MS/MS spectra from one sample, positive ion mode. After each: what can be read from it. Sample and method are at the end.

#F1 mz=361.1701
strong (>30%): 86.096 [C5H12N+]
medium (5-30%): 70.065 [C4H8N+] 72.081 [C4H10N+] 86.035 87.055 [C3H7N2O+] 87.100 88.039 [C3H6NO2+] 132.102 [C6H14NO2+] 148.061 [C5H10NO4+] 185.056 [C7H9N2O4+] 185.165 [C10H21N2O+] 186.169 187.144 [C9H19N2O2+] 213.160 [C11H21N2O2+] 230.077 [C8H12N3O5+] 278.113 [C13H16N3O4+ (loss of CH9NO3)]
weak (<5%): 84.081 [C5H10N+] 129.102 [C6H13N2O+] 184.072 [C7H10N3O3+] 201.127 215.139 [C10H19N2O3+] 233.149 [C10H21N2O4+]
-> Ion C14H25N4O7+, likely [M+H]+ of C14H24N4O7; structure open. Estimated probability 0.97. Elutes at 49 s.
Ranked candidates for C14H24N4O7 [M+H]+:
Asn-Asp-Ile, CCC(C)C(NC(=O)C(CC(=O)O)NC(=O)C(N)CC(N)=O)C(=O)O (0.10)
none of these (0.90)

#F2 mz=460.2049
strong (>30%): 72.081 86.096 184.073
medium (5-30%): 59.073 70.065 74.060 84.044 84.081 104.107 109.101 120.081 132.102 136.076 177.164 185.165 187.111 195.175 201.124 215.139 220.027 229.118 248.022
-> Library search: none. No formula scored well. Fragments with one fitting formula: 120.081 C8H10N+, 109.101 C8H13+, 104.107 C5H14NO+, 86.096 C5H12N+, 84.081 C5H10N+, 84.044 C4H6NO+, 74.060 C3H8NO+, 72.081 C4H10N+, 70.065 C4H8N+. Elutes at 152 s.

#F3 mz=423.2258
strong (>30%): 70.065 [C4H8N+] 86.097 [C5H12N+] 120.081 [C8H10N+]
medium (5-30%): 72.081 [C4H10N+] 74.061 [C3H8NO+] 84.045 [C4H6NO+] 84.081 [C5H10N+] 87.100 101.072 [C4H9N2O+] 102.056 [C4H8NO2+] 110.071 [C5H8N3+] 116.071 [C5H10NO2+] 121.084 130.066 [C9H8N+] 132.102 [C6H14NO2+] 136.076 [C8H10NO+] 159.094 166.086 [C9H12NO2+] 170.062 306.165 [C12H24N3O6+] 353.246
weak (<5%): 279.175
-> Ion C20H31N4O6+, likely [M+H]+ of C20H30N4O6; structure open. A better scan would help confirm this. Estimated probability 0.82. Elutes at 158 s.

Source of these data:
Sample origin: Mus musculus
Instrument: Q-Exactive
Preparation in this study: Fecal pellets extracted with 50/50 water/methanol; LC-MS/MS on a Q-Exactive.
Latitude and longitude as deposited: 32.84 N, 117.26 W
Setting: In chamber
Extract: 50/50 water/methanol
Time: collection 2
Genotype: LDLR knockout
Material: feces
Medium: high-fat diet
Cage: 10
Dose: 4 weeks
Treatment: intermittent hypoxia (IHH)
Dataset: Mouse Fecal Metabolites
Accession: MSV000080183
